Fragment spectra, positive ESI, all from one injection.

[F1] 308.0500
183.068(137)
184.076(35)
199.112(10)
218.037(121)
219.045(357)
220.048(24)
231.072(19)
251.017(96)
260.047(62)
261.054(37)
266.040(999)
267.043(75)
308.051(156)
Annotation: Precursor loses C2H2O to 266.040. Ranked ion formulas (unconfirmed): C15H15ClNO2S+ 0.28. RT = 4.5 min

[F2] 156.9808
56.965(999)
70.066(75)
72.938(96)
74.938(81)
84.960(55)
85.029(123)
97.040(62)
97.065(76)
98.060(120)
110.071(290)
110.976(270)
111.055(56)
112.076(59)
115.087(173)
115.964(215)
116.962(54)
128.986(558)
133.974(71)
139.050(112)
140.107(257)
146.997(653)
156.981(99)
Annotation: Precursor loses CO to 128.986, CH2O2 to 110.976. RT = 0.4 min

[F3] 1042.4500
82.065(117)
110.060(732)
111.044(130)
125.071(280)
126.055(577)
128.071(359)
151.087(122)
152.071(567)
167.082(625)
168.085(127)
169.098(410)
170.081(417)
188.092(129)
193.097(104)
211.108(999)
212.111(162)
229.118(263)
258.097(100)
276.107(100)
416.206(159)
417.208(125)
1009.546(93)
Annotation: Fragments with one fitting formula: 170.081 C8H12NO3+, 169.098 C8H13N2O2+, 167.082 C8H11N2O2+, 152.071 C8H10NO2+, 151.087 C8H11N2O+, 128.071 C6H10NO2+, 126.055 C6H8NO2+, 125.071 C6H9N2O+, 111.044 C6H7O2+, 110.060 C6H8NO+, 82.065 C5H8N+. RT = 2.8 min

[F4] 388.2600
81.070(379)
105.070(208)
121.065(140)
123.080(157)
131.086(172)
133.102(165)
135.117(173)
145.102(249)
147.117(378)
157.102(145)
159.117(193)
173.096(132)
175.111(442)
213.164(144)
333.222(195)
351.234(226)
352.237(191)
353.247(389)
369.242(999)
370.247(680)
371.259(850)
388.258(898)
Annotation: Best ion formula, uncertain: C22H34N3O3+. RT = 4.8 min.
Fragment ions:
- 388.258: C22H34N3O3+ precursor
- 371.259: C22H33N3O2+•
- 369.242: C22H31N3O2+•
- 353.247: C22H31N3O+•
- 352.237: C22H30N3O+ loss of 2 H2O
- 333.222: C22H27N3+•
- 213.164: C16H21+
- 175.111: C12H15O+
- 173.096: C12H13O+
- 159.117: C12H15+
- 157.102: C12H13+
- 147.117: C11H15+
- 145.102: C11H13+
- 135.117: C10H15+
- 133.102: C10H13+
- 131.086: C10H11+
- 123.080: C8H11O+
- 121.065: C8H9O+
- 105.070: C8H9+
- 81.070: C6H9+

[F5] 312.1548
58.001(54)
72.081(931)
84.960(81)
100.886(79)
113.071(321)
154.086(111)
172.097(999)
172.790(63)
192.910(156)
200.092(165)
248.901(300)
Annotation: C14H22N3O5+; most likely C14H21N3O5 as [M+H]+. No structure assigned. RT = 0.7 min.
Fragment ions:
- 200.092: C9H14NO4+
- 172.097: C8H14NO3+
- 154.086: C8H12NO2+
- 113.071: C5H9N2O+
- 72.081: C4H10N+

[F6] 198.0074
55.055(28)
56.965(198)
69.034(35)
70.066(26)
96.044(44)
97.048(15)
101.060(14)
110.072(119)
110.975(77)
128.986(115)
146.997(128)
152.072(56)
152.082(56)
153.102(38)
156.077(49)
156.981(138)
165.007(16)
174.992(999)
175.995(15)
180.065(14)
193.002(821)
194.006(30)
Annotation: Reads as calcium adduct ion (CaC6H8NO4+). RT = 0.4 min

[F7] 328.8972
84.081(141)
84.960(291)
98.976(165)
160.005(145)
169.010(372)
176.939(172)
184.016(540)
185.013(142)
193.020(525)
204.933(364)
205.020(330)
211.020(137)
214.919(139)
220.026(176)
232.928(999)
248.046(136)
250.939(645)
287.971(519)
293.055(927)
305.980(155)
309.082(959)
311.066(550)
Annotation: Reads as inorganic or metal-containing ion. This scan alone may not settle the call. RT = 0.2 min

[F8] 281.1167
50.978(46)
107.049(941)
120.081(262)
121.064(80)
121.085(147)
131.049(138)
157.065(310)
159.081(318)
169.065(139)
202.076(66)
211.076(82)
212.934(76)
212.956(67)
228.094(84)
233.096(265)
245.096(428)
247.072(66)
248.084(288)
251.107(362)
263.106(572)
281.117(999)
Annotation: Precursor loses H2O to 263.106, CH2O to 251.107, 2 H2O to 245.096. Ranked ion formulas (unconfirmed): C18H17O3+ 0.84; C10H21N2O5S+ 0.15. If C18H17O3+: fragments: 263.106 C18H15O2+, 251.107 C17H15O2+, 245.096 C18H13O+, 233.096 C17H13O+, 211.076 C14H11O2+, 169.065 C12H9O+, 159.081 C11H11O+, 157.065 C11H9O+, 131.049 C9H7O+, 121.064 C8H9O+, 107.049 C7H7O+. RT = 2.7 min

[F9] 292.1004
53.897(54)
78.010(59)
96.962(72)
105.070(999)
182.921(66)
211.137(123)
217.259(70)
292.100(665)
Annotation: Fragments with one fitting formula: 105.070 C8H9+. Ranked ion formulas (unconfirmed): C15H18NO3S+ 0.81. Top candidate: [M+H]+ of C15H17NO3S. RT = 2.2 min

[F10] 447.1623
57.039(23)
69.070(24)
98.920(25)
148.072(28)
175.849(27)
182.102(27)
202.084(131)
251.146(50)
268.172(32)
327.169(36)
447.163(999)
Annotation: Fragments with one fitting formula: 69.070 C5H9+. RT = 3.3 min

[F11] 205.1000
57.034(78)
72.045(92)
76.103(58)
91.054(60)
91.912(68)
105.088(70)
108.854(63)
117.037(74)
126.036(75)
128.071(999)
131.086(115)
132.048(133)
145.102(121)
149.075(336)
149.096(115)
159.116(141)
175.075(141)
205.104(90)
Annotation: C8H17N2O2S+; most likely C8H16N2O2S as [M+H]+. No structure assigned. Likely class: Carboxylic acids and derivatives. This scan alone may not settle the call. RT = 2.9 min.
Fragment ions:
- 149.075: C5H13N2OS+ loss of C3H4O
- 132.048: C5H10NOS+ loss of C3H7NO
- 128.071: C6H10NO2+ loss of C2H7NS
- 117.037: C5H9OS+ loss of C3H8N2O
- 91.054: C7H7+
- 72.045: C3H6NO+
- 57.034: C3H5O+

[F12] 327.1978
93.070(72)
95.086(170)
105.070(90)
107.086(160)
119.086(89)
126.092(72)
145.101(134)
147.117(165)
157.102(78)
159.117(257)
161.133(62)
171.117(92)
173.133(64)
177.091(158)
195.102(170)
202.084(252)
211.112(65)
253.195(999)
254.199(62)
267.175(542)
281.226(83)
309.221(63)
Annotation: Fragments with one fitting formula: 173.133 C13H17+, 171.117 C13H15+, 161.133 C12H17+, 159.117 C12H15+, 157.102 C12H13+, 147.117 C11H15+, 126.092 C7H12NO+, 119.086 C9H11+, 107.086 C8H11+, 105.070 C8H9+, 95.086 C7H11+, 93.070 C7H9+. RT = 3.8 min

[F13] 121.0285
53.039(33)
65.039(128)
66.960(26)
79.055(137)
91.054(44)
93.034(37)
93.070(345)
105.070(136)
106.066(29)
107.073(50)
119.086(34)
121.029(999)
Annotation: Ion formula C7H5O2+; adduct and structure open. RT = 5.0 min

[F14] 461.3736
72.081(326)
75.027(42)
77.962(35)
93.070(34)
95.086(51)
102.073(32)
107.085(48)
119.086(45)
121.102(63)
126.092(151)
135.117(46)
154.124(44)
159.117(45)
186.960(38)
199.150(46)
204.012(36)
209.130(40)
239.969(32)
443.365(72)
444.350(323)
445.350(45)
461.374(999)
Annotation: C28H49N2O3+; most likely C28H48N2O3 as [M+H]+. No structure assigned. RT = 4.1 min.
Fragment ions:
- 461.374: C28H49N2O3+ precursor
- 444.350: C28H46NO3+ loss of NH3
- 443.365: C28H47N2O2+ loss of H2O
- 159.117: C12H15+
- 154.124: C9H16NO+
- 135.117: C10H15+
- 126.092: C7H12NO+
- 121.102: C9H13+
- 119.086: C9H11+
- 107.085: C8H11+
- 95.086: C7H11+
- 93.070: C7H9+
- 72.081: C4H10N+
Chance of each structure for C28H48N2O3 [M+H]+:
- CC(=CCC(=O)NCCCCN)C1CCC2C3C(O)CC4CC(O)CCC4(C)C3CCC12C (in silico), p=0.13
- other, p=0.87

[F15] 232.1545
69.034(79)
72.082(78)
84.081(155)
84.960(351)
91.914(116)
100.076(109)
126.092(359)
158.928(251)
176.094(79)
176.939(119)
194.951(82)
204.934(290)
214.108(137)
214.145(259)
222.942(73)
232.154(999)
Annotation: Best ion formula, uncertain: C11H22NO4+. RT = 0.5 min

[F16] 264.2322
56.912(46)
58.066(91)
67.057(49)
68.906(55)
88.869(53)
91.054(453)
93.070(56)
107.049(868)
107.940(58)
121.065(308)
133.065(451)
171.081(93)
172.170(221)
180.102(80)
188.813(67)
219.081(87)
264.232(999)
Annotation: C17H30NO+; most likely C17H30NO as [M]+. No structure assigned. RT = 3.1 min.
Fragment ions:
- 264.232: C17H30NO+ precursor
- 172.170: C10H22NO+ loss of C7H8
- 133.065: C9H9O+
- 121.065: C8H9O+
- 107.049: C7H7O+
- 93.070: C7H9+
- 91.054: C7H7+
- 58.066: C3H8N+
Chance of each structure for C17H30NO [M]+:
- C[N+](C)(CCCCCCCCO)Cc1ccccc1 (in silico), p=0.18
- other, p=0.82

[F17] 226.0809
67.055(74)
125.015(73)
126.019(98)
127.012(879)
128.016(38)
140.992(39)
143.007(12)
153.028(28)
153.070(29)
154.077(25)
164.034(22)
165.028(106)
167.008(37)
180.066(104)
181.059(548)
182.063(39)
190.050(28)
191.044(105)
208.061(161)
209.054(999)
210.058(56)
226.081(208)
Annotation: Best ion formula, uncertain: C12H15ClNO+. What was isolated is the M+2 isotope of that ion. RT = 2.4 min

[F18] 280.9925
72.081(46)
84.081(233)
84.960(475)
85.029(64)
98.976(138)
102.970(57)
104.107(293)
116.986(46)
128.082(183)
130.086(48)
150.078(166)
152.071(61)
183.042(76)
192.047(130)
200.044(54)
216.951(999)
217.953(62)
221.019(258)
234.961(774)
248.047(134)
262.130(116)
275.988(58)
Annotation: Reads as inorganic or metal-containing ion. RT = 0.2 min

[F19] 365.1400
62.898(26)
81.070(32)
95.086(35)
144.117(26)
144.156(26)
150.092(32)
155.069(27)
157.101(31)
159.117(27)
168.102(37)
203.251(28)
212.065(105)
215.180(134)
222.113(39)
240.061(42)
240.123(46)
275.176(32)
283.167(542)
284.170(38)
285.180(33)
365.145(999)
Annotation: Fragments with one fitting formula: 159.117 C12H15+, 157.101 C12H13+, 150.092 C9H12NO+, 95.086 C7H11+, 81.070 C6H9+. RT = 3.6 min

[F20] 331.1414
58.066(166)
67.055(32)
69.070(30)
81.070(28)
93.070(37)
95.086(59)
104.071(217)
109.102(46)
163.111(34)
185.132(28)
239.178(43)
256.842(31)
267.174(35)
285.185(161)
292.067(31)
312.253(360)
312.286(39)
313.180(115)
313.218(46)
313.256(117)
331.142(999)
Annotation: Best ion formula, uncertain: C19H20N2NaO2+. Another ion of the same compound would help confirm this. RT = 4.2 min

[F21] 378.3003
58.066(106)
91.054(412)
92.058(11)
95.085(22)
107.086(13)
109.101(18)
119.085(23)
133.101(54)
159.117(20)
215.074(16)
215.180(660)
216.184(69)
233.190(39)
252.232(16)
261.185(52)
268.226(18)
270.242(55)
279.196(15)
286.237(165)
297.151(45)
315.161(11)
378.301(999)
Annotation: C23H40NO3+; most likely C23H40NO3 as [M]+. No structure assigned. RT = 3.3 min.
Fragment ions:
- 378.301: C23H40NO3+ precursor
- 286.237: C16H32NO3+ loss of C7H8
- 270.242: C16H32NO2+
- 261.185: C17H25O2+
- 233.190: C16H25O+
- 215.180: C16H23+
- 133.101: C10H13+
- 91.054: C7H7+
- 58.066: C3H8N+
Chance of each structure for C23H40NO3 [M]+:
- C[N+](C)(CCCCCCCCCCCCC(O)C(=O)O)Cc1ccccc1 (in silico), p=0.17
- other, p=0.83

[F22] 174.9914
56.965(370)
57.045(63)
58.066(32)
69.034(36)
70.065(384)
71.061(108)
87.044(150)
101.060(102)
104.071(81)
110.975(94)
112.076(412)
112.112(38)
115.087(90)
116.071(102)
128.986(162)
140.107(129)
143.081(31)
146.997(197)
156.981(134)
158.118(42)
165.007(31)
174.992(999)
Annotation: Precursor loses H2O to 156.981, CO to 146.997, CH2O2 to 128.986, CH2O2 + H2O to 110.975. RT = 0.4 min

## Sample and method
Source: Rattus norvegicus
Mass spectrometer: Q Exactive
Preparation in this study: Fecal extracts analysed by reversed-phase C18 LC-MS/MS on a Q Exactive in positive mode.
Treatment: prebiotic diet
Material: feces
Setting: normal light-dark cycle
Dataset: ONR Primary - Rat - fecal
MassIVE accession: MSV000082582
